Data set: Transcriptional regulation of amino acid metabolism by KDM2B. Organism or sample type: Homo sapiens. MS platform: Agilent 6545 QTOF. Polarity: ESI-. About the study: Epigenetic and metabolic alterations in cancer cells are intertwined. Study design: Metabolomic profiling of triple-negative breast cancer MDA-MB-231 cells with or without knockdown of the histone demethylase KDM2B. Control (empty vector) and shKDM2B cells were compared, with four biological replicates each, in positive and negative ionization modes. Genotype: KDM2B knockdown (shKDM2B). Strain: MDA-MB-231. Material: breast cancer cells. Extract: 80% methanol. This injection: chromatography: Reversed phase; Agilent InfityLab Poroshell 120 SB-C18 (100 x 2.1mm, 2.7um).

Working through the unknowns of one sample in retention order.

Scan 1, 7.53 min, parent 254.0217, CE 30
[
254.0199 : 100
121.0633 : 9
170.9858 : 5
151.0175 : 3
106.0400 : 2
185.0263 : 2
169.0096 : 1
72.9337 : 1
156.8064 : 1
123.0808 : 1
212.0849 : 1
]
No confident formula. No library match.

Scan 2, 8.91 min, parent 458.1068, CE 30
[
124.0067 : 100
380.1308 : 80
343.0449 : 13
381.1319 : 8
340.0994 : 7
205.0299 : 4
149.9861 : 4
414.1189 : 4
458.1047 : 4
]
Formula candidates: C19H25NO8PS- (score 0.16, explains 88%). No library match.

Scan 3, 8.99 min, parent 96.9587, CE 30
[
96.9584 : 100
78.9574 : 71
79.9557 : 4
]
Likely inorganic or metal-containing ion. Confidence 0.65.

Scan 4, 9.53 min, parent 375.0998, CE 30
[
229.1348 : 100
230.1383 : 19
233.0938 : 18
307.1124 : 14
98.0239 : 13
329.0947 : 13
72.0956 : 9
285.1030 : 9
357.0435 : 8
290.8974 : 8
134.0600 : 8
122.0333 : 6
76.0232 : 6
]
Tentative composition C16H20N2NaO5S-. This ion alone may not settle the call.

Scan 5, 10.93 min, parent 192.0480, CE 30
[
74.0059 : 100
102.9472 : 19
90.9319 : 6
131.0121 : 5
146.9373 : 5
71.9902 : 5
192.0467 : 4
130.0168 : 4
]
Formula candidates: C10H10NOS- (score 0.17, explains 31%). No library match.

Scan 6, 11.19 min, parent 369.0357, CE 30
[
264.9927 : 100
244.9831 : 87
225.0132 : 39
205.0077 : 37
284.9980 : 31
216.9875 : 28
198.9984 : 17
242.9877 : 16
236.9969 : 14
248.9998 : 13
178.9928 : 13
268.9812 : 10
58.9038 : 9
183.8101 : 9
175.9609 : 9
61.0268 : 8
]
Formula candidates: C9H13N4O10S- (score 0.16, explains 87%). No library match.

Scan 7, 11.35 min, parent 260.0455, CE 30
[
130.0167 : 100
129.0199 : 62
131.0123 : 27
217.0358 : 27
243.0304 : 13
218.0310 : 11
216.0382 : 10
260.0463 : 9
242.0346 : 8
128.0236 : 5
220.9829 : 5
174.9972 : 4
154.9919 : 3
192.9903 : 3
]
No confident formula. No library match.

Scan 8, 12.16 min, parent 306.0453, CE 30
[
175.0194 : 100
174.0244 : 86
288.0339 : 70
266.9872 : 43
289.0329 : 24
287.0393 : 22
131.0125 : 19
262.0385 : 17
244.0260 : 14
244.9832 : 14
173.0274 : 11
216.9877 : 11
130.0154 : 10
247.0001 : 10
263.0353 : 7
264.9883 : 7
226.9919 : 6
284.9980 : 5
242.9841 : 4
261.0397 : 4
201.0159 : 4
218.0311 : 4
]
Formula candidates: C14H10ClFN3O2- (score 0.08, explains 52%). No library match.

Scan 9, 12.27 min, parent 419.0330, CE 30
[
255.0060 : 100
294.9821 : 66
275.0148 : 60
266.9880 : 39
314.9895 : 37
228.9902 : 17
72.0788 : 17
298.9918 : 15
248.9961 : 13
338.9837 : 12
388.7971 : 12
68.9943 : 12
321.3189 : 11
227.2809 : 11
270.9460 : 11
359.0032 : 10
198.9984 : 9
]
Formula candidates: C13H15N4O8S2- (score 0.12, explains 74%). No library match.

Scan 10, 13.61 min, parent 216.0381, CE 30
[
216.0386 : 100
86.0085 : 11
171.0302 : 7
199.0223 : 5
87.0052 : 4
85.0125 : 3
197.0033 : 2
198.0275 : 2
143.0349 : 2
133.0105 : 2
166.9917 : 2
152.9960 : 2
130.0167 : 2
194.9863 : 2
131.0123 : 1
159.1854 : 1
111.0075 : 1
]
No confident formula. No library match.

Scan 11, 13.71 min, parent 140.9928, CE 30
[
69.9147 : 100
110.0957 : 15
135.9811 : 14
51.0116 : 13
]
Likely inorganic or metal-containing ion. Confidence 0.65.

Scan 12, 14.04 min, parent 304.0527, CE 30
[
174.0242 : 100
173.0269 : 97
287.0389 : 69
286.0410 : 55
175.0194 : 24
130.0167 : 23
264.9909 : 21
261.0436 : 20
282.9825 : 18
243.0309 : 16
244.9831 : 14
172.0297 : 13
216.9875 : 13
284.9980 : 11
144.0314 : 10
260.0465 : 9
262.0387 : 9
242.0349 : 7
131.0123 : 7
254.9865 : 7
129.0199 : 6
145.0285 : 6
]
Precursor loses H2O to 286.0410, HNCO to 261.0436. No confident formula. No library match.

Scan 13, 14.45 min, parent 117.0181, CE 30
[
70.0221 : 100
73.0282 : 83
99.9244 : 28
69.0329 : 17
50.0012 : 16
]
Precursor loses CO2 to 73.0282. No confident formula. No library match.

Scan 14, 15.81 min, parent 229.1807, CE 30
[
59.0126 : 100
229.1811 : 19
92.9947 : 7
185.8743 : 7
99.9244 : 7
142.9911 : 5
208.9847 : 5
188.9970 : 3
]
Formula candidates: C13H25O3- (score 0.53, explains 30%). Top candidate: [M-H]- of C13H26O3. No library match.

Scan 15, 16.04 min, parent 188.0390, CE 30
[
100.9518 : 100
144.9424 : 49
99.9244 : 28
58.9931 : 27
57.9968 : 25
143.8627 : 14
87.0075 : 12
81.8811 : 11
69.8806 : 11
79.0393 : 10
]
No confident formula. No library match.
